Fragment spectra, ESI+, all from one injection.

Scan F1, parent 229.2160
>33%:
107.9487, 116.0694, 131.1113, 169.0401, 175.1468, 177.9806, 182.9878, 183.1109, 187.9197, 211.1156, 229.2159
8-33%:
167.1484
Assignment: Tentative composition C14H29O2+. A better scan would help confirm this. Some main peaks are unassigned, so the spectrum may be mixed. It comes off at 62 s.

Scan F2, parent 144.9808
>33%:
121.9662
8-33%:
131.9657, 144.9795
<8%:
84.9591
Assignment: Tentative composition C2H7ClO3P+. A better scan would help confirm this. Some main peaks are unassigned, so the spectrum may be mixed. It comes off at 89 s.

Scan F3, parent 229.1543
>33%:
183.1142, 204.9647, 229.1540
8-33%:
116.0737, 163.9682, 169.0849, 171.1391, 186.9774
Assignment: Tentative composition C11H21N2O3+. A better scan would help confirm this. It comes off at 55 s.

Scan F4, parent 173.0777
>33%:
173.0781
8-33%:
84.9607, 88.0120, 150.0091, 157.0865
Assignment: Tentative composition C6H14NaO4+. A better scan would help confirm this. It comes off at 88 s.

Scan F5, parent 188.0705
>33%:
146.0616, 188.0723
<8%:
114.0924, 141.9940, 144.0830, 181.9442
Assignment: Tentative formulas, best first: C8H11FNO3+ (59% of fragment height). The first would be C8H10FNO3 as [M+H]+. If C8H11FNO3+: peaks explained: 146.0616 C6H9FNO2+, 144.0830 C7H11FNO+. It comes off at 82 s.

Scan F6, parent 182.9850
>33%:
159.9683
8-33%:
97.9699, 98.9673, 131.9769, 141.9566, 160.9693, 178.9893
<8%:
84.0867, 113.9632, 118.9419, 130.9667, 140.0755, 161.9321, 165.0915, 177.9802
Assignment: Reads as inorganic or metal-containing ion. (p = 0.80). It comes off at 66 s.

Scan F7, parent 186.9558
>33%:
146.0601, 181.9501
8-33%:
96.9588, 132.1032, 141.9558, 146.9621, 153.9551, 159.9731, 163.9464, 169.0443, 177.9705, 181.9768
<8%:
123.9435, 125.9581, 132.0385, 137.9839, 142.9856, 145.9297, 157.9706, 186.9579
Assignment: Reads as inorganic or metal-containing ion. A better scan would help confirm this. (p = 0.78). It comes off at 46 s.

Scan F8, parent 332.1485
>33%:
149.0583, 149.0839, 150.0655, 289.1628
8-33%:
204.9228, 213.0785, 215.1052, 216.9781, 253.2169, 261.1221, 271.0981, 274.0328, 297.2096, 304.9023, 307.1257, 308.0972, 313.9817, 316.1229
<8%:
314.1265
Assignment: Tentative composition C18H22NO5+. Some main peaks are unassigned, so the spectrum may be mixed. It comes off at 63 s.

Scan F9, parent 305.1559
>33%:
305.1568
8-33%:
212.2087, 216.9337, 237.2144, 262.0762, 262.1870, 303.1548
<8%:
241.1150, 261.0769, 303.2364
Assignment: Tentative composition C12H26NaO7+. This ion alone may not settle the call. It comes off at 99 s.

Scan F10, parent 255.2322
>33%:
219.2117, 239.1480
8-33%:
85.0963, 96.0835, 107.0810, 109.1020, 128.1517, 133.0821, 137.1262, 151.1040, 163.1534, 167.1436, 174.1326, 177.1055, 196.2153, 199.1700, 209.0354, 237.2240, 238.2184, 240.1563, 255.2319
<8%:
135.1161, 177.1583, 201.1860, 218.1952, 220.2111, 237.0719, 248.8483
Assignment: Likely formula C16H30O2 ([M+H]+, ion C16H31O2+). Some main peaks are unassigned, so the spectrum may be mixed. It comes off at 104 s.

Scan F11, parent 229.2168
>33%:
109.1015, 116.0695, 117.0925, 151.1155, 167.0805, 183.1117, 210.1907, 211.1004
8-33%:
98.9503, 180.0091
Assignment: Tentative composition C14H29O2+. A better scan would help confirm this. Some main peaks are unassigned, so the spectrum may be mixed. It comes off at 93 s.

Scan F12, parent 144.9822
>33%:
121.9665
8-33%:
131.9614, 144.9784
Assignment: Tentative composition C5H2N2NaS+. A better scan would help confirm this. Some main peaks are unassigned, so the spectrum may be mixed. It comes off at 61 s.

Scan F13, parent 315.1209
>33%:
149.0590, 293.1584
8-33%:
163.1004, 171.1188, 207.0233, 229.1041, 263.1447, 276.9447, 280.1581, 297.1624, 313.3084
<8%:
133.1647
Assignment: Ion formula C18H19O5+; adduct and structure open. A better scan would help confirm this. Some main peaks are unassigned, so the spectrum may be mixed. It comes off at 94 s.

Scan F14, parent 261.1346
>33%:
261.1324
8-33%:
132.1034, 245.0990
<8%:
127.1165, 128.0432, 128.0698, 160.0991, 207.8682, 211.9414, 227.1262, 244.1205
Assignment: Tentative composition C13H17N4O2+. It comes off at 91 s.

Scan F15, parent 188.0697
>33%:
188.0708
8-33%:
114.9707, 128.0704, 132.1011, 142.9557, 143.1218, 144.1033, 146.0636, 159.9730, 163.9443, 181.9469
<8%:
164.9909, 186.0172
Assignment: Ion formula C11H10NO2+; adduct and structure open. A better scan would help confirm this. It comes off at 48 s.

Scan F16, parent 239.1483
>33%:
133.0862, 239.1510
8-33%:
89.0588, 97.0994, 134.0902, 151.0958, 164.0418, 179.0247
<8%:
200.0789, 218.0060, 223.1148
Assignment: Tentative formulas, best first: C10H23O6+ (41% of fragment height). By mass alone: 89.0588 C4H9O2+. It comes off at 106 s.

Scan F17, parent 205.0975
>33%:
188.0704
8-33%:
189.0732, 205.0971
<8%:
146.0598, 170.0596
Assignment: Likely Tryptophan, NC(Cc1c[nH]c2ccccc12)C(=O)O (C11H12N2O2, [M+H]+). Likely class: Indoles and derivatives. (p = 0.78). It comes off at 81 s.
Peak formulas, by exact mass: 146.0598 = C9H8NO+ (loss of C2H5NO) | 188.0704 = C11H10NO2+ (loss of NH3) | 205.0971 = C11H13N2O2+ precursor
Structure candidates for C11H12N2O2 [M+H]+, most likely first: Tryptophan, NC(Cc1c[nH]c2ccccc12)C(=O)O: 78% | not listed: 22%

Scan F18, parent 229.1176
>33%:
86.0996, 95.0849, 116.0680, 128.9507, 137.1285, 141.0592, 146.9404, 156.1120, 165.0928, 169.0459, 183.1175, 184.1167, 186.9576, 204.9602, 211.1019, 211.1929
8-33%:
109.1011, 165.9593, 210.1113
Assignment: Ion formula C10H17N2O4+; adduct and structure open. A better scan would help confirm this. Some main peaks are unassigned, so the spectrum may be mixed. It comes off at 59 s.

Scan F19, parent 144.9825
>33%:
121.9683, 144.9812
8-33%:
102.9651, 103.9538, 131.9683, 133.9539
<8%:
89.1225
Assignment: Reads as inorganic or metal-containing ion. (p = 0.80). It comes off at 94 s.

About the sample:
Sample origin: Homo sapiens
Mass spectrometer: maXis
Preparation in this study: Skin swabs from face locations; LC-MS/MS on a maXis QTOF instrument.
Sample metadata: time: day 14, 84 hours after use; treatment: Colgate facial cleanser; material: facial skin swab
Dataset: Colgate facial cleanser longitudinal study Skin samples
